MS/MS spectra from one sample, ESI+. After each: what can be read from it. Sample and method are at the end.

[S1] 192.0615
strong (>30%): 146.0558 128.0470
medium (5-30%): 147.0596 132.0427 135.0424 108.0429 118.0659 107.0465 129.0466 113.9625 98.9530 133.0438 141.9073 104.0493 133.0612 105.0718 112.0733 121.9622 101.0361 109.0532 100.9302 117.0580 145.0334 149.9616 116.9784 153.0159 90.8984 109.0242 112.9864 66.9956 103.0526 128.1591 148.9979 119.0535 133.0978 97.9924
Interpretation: Mass differences fit CH2O2 to 146.0558. Observed at 3.1 min.

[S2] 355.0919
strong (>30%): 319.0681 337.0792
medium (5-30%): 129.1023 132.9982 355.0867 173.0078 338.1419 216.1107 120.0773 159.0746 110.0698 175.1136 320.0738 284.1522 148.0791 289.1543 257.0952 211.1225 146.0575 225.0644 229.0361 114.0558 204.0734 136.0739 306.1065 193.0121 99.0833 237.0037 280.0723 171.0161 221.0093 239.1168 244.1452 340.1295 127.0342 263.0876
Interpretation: Mass differences fit H2O to 337.0792. Fragments with one fitting formula: 129.1023 C6H13N2O+. Observed at 3.7 min.

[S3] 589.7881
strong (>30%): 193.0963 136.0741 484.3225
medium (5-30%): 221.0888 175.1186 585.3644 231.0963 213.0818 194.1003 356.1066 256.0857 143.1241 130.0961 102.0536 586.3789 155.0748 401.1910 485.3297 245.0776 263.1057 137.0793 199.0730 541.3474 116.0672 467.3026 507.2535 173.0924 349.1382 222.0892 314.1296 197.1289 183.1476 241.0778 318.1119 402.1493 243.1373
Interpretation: Fragments with one fitting formula: 130.0961 C5H12N3O+, 102.0536 C4H8NO2+. Observed at 3.4 min.

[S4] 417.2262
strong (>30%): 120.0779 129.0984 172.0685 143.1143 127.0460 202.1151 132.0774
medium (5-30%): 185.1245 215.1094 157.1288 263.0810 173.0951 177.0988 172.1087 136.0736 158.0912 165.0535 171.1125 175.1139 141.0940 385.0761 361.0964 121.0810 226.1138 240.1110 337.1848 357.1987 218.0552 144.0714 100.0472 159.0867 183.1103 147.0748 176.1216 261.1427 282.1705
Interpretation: Fragments with one fitting formula: 147.0748 C5H11N2O3+. Observed at 3.8 min.

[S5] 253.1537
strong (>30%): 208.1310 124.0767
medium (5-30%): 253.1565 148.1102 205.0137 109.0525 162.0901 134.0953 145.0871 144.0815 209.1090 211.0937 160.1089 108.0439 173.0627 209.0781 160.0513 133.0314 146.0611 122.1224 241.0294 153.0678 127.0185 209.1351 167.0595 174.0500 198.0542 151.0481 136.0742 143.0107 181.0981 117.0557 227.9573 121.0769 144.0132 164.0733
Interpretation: Mass differences fit CH3NO to 208.1310, C3H9NO2 to 162.0901. Observed at 3.4 min.

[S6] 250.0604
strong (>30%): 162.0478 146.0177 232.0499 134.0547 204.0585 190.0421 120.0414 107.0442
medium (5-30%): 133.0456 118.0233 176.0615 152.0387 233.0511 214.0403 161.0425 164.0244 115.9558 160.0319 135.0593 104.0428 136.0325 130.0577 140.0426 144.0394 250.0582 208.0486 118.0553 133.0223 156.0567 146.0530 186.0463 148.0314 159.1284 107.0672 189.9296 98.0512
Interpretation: Mass differences fit H2O to 232.0499, C2H2O to 208.0486. Observed at 3.6 min.

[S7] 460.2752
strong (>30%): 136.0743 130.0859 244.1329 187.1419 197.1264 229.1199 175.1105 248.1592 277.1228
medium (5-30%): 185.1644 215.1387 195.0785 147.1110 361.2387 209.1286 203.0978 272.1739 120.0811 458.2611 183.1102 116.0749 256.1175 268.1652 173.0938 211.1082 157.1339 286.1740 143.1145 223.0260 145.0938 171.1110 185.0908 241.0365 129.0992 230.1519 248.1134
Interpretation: Fragments with one fitting formula: 157.1339 C8H17N2O+, 147.1110 C6H15N2O2+, 120.0811 C8H10N+. Possible markers: 120.0811 (phenylalanine immonium). Observed at 3.4 min.

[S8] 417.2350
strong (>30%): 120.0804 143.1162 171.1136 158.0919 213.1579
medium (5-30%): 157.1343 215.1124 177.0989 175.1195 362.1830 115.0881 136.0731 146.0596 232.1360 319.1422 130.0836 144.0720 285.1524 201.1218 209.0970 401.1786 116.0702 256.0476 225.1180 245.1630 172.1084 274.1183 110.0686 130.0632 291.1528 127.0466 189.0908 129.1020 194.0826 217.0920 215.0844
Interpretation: Fragments with one fitting formula: 120.0804 C8H10N+, 116.0702 C5H10NO2+. Possible markers: 120.0804 (phenylalanine immonium). Observed at 3.8 min.

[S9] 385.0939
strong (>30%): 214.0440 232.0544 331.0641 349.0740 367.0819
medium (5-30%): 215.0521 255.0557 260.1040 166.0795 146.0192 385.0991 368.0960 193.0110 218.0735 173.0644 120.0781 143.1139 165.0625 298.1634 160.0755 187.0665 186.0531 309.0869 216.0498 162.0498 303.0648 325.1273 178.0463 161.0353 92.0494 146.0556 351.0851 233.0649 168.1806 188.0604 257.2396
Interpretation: Mass differences fit H2O to 367.0819, 2 H2O to 349.0740. Fragments with one fitting formula: 92.0494 C6H6N+. Observed at 3.8 min.

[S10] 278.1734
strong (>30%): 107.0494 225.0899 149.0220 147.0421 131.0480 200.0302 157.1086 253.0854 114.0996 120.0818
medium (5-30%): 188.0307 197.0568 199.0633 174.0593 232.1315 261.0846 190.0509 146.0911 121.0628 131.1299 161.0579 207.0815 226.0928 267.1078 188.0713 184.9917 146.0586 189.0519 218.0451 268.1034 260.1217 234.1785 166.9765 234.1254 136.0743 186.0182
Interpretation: Ion formula probably C16H24NO3+. This scan alone may not settle the call. Much of the strong signal is not assigned to this ion. Observed at 3.4 min.

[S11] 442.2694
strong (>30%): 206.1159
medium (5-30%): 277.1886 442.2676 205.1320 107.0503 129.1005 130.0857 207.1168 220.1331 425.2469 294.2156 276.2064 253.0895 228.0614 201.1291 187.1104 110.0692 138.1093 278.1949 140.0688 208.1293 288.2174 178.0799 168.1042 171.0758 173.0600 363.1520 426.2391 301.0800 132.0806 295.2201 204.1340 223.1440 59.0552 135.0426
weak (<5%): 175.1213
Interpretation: Ion formula probably C25H36N3O4+. (p = 0.68). Observed at 3.7 min.
Chance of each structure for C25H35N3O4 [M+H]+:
NCCCCN(CCCNC(=O)CCc1ccc(O)cc1)C(=O)CCc1ccc(O)cc1 (in silico) 5%
O=C(CCc1ccc(O)cc1)NCCCCNCCCNC(=O)CCc1ccc(O)cc1 (in silico) 5%
none of these 90%
Assigned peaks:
129.1005 C6H13N2O+
130.0857 C6H12NO2+
132.0806 C9H10N+
135.0426 C8H7O2+
171.0758 C7H11N2O3+
173.0600 C11H9O2+
175.1213 C11H15N2+
187.1104 C13H15O+
204.1340 C8H18N3O3+
205.1320 C12H17N2O+
206.1159 C12H16NO2+
208.1293 C7H18N3O4+
220.1331 C13H18NO2+
223.1440 C12H19N2O2+
276.2064 C16H26N3O+
277.1886 C16H25N2O2+
288.2174 C15H30NO4+
294.2156 C16H28N3O2+
426.2391 C24H32N3O4+
442.2676 C25H36N3O4+ (precursor)

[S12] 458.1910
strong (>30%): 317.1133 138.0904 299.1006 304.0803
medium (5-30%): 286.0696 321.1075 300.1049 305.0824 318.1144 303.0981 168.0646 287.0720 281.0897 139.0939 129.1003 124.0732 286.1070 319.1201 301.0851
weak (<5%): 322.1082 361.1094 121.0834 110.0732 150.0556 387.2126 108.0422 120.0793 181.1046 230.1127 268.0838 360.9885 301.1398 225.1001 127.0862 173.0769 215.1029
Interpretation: Ion formula probably C23H28N3O7+. (p = 0.82). Observed at 3.7 min.
Assigned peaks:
138.0904 C8H12NO+
168.0646 C8H10NO3+
281.0897 C16H13N2O3+
286.0696 C15H12NO5+
286.1070 C16H16NO4+
299.1006 C16H15N2O4+
301.0851 C20H13O3+
304.0803 C15H14NO6+
317.1133 C16H17N2O5+
321.1075 C15H17N2O6+

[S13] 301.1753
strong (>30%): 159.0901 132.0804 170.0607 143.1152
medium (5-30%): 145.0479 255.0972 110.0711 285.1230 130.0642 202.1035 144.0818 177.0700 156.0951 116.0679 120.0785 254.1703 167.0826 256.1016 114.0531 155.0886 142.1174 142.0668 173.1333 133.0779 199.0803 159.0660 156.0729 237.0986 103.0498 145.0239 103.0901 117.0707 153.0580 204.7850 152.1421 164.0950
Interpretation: Not annotated. Observed at 3.3 min.

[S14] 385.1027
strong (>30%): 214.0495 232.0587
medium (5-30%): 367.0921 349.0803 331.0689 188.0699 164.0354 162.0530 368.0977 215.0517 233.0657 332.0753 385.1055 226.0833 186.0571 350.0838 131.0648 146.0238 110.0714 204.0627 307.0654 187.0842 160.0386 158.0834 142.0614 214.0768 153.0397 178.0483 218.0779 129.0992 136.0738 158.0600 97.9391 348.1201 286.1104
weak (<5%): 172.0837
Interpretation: Ion formula probably C19H17N2O7+. (p = 0.70). Observed at 3.8 min.
Assigned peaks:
153.0397 C4H9O6+
158.0600 C10H8NO+
160.0386 C9H6NO2+
178.0483 C9H8NO3+
188.0699 C11H10NO2+
214.0495 C12H8NO3+
232.0587 C12H10NO4+
331.0689 C19H11N2O4+
332.0753 C16H14NO7+
349.0803 C19H13N2O5+
367.0921 C19H15N2O6+
385.1055 C19H17N2O7+ (precursor)

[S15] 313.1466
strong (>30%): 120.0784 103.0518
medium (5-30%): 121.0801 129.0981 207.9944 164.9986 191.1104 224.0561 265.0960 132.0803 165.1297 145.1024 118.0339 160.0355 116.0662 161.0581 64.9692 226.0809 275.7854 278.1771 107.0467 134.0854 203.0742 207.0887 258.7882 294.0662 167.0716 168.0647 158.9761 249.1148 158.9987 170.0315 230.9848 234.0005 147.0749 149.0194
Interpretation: Fragments with one fitting formula: 147.0749 C5H11N2O3+, 132.0803 C9H10N+. Observed at 3.8 min.

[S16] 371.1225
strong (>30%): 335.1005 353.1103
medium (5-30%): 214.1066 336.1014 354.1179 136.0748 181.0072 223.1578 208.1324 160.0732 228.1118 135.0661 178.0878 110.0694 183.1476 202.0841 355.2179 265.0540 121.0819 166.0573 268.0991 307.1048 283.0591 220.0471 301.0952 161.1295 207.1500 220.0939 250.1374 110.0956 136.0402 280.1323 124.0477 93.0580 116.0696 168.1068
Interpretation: Ion formula probably C19H19N2O6+. (p = 0.55). Observed at 3.8 min.
Assigned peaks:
110.0956 C7H12N+
116.0696 C5H10NO2+
135.0661 C8H9NO+•
136.0748 C8H10NO+
202.0841 C12H12NO2+
220.0471 C10H8N2O4+•
280.1323 C18H18NO2+
283.0591 C16H11O5+
307.1048 C18H15N2O3+
335.1005 C19H15N2O4+
353.1103 C19H17N2O5+
354.1179 C19H18N2O5+•

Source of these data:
Organism: Homo sapiens
MS platform: maXis
Preparation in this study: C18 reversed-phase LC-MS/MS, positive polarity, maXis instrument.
Clinical group: inflammatory bowel disease
Method: C18 LC-MS/MS, positive mode, maXis
Material: stool
Data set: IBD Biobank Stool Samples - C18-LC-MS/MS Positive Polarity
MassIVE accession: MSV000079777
